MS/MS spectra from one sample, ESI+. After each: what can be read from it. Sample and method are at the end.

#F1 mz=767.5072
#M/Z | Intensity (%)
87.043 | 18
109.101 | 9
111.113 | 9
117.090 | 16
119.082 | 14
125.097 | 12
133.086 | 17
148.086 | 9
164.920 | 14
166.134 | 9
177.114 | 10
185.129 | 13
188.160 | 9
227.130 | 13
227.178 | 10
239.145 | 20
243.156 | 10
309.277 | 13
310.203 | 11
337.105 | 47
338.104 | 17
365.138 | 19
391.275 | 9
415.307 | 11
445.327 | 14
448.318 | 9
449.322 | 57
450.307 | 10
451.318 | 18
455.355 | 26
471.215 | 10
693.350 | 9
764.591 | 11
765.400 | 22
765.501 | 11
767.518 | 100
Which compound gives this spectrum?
By mass alone: 148.086 C8H10N3+, 133.086 C6H13O3+, 109.101 C8H13+. Possible markers: 133.086 (polyethylene glycol unit). Observed at 9.1 min.

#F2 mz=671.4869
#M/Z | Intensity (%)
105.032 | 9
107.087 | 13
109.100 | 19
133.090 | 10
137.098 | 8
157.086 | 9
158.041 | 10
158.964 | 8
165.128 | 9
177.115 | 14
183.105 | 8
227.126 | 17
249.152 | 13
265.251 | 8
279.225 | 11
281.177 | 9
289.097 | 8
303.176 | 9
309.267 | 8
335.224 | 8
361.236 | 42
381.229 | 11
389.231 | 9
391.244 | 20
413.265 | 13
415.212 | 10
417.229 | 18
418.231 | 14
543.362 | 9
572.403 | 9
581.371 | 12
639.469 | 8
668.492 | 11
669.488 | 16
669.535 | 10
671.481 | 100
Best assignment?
By mass alone: 165.128 C11H17O+, 157.086 C8H13O3+, 109.100 C8H13+. Observed at 10.1 min.

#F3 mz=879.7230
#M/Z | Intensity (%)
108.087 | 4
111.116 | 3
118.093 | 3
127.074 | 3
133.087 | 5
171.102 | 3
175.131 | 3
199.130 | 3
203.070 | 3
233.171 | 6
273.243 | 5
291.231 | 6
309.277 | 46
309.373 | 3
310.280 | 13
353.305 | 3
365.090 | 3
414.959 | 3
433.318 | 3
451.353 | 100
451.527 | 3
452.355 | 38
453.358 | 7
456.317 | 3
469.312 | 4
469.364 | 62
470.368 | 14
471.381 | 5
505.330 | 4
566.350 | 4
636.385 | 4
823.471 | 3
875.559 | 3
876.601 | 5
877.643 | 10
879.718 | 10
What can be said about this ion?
Ion formula probably C58H96NaO4+. Observed at 10.1 min.
Peak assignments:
- m/z 291.231 C19H31O2+
- m/z 451.353 C29H48NaO2+
- m/z 505.330 C33H45O4+
- m/z 879.718 C58H96NaO4+ (precursor)

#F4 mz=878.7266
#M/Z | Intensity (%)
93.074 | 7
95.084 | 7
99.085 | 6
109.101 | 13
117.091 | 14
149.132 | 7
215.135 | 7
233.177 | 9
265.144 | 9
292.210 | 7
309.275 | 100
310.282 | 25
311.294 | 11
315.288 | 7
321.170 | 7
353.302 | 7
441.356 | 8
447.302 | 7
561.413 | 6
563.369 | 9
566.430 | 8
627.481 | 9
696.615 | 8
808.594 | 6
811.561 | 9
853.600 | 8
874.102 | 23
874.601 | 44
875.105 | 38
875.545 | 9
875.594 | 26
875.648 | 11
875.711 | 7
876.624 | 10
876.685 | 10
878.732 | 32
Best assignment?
By mass alone: 149.132 C11H17+, 117.091 C6H13O2+, 109.101 C8H13+. Observed at 10.6 min.

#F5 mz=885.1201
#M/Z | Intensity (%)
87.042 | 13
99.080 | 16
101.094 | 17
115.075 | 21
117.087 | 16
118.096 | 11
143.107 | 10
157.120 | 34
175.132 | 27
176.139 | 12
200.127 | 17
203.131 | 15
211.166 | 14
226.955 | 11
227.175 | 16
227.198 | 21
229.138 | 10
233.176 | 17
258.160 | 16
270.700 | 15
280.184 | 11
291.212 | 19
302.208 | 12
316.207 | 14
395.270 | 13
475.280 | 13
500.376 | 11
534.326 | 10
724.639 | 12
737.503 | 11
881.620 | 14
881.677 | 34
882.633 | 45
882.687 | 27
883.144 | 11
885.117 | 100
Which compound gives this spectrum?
By mass alone: 143.107 C8H15O2+, 115.075 C6H11O2+. Observed at 10.9 min.

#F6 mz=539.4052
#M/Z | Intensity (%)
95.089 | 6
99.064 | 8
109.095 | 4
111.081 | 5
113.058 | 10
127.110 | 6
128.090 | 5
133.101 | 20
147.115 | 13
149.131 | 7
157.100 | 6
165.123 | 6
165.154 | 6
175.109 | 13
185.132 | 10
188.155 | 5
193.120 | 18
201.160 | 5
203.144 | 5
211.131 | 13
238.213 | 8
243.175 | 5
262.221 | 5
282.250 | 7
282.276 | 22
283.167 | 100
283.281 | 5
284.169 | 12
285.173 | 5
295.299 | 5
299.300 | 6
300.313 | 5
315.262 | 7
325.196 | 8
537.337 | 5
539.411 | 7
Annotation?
By mass alone: 157.100 C12H13+, 133.101 C10H13+. Observed at 11.0 min.

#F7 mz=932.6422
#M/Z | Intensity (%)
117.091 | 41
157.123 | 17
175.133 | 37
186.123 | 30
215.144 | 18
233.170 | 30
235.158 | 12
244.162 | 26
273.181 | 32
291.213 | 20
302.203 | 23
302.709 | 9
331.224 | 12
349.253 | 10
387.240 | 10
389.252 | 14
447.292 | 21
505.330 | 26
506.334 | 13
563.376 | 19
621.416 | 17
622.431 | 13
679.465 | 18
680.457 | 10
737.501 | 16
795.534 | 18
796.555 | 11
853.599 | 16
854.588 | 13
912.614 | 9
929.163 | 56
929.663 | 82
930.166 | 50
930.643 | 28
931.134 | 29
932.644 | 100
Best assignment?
By mass alone: 157.123 C9H17O2+, 117.091 C6H13O2+. Observed at 11.1 min.

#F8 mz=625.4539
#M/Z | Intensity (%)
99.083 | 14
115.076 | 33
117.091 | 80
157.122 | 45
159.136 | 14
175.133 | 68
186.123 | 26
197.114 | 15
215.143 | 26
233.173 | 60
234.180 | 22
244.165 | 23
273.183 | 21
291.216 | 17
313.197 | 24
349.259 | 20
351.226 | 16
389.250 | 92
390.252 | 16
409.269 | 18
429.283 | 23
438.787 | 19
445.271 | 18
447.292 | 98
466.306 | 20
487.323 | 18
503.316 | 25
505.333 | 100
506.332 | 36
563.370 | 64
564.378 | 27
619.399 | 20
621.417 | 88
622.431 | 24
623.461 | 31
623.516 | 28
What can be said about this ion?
By mass alone: 157.122 C9H17O2+, 117.091 C6H13O2+, 115.076 C6H11O2+. Observed at 11.2 min.

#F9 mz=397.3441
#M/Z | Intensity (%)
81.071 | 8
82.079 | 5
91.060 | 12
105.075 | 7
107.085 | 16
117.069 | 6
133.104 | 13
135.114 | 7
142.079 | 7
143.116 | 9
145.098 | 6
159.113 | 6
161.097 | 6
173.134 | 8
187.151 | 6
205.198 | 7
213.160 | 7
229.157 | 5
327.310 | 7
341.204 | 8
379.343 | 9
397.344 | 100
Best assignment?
The ion is C28H45O+. Observed at 11.3 min.

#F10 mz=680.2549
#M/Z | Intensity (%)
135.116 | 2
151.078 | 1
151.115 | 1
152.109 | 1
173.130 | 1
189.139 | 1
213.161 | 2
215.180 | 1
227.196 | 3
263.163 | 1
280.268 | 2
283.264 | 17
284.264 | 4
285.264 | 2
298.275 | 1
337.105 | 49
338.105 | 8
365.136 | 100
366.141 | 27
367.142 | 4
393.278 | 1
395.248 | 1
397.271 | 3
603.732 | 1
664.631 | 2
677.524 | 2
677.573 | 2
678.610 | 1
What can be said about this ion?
Tentative formulas, best first: C36H39N3NaO9+ 0.08. Observed at 11.9 min.

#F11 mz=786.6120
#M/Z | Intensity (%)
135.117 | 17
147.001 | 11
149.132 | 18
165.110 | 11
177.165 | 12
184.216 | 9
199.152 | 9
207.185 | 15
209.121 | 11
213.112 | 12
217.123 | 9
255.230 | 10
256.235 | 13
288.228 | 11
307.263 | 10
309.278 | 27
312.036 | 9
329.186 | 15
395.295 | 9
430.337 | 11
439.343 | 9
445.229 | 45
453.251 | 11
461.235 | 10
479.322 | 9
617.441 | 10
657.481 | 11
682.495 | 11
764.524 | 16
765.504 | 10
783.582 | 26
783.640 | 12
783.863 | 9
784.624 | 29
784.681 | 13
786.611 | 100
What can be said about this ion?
By mass alone: 149.132 C11H17+, 135.117 C10H15+. Observed at 12.2 min.

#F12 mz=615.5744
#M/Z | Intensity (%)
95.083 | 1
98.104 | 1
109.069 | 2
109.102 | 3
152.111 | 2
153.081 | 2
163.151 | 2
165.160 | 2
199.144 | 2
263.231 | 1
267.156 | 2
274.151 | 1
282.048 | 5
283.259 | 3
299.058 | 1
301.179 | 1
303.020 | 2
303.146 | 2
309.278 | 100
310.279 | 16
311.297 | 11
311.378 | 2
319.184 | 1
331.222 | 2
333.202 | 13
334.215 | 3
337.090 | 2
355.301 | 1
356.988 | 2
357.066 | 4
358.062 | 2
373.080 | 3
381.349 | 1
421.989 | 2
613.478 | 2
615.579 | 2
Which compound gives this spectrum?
Ion formula probably C37H76NO5+. Observed at 12.3 min.

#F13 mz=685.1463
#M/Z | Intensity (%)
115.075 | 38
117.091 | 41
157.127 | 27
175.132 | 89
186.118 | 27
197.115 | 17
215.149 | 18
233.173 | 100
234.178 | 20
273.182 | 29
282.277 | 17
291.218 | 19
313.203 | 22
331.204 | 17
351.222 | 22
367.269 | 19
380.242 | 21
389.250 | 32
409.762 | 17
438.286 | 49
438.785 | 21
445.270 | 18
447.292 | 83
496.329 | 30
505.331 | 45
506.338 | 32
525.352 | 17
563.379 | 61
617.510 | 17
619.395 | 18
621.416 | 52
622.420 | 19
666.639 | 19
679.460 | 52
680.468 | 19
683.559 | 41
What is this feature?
By mass alone: 117.091 C6H13O2+, 115.075 C6H11O2+. Observed at 12.5 min.

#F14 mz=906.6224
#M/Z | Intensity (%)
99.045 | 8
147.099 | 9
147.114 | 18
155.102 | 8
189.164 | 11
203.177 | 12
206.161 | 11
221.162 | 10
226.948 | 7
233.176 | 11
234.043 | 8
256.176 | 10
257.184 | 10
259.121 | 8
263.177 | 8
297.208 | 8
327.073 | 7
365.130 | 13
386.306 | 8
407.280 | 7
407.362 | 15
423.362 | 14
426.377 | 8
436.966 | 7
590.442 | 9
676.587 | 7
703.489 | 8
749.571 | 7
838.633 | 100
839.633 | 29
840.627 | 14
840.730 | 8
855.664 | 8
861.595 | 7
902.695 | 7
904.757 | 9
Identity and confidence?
Not annotated. Observed at 12.7 min.

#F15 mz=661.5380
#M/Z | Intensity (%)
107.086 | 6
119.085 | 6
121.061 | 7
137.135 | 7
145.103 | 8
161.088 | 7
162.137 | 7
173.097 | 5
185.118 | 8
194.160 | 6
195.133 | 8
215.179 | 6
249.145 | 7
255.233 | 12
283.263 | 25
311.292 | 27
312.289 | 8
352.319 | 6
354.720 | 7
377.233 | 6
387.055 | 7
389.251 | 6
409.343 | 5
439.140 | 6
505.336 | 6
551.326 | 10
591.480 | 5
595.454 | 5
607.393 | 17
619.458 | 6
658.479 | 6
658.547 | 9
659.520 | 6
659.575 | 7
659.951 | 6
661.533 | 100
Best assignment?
By mass alone: 119.085 C9H11+. Observed at 13.0 min.

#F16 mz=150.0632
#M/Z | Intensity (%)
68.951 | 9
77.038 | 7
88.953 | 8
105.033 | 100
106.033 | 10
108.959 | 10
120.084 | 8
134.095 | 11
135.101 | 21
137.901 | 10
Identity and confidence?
Unassigned. Observed at 13.8 min.

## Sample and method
Source: Homo sapiens
Instrument: maXis
Study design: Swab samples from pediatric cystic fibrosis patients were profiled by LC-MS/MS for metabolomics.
Method: maXis LC-MS/MS
Clinical group: pediatric cystic fibrosis
Title: Pediatric CF samples
Tags: Cystic fibrosis, pediatric
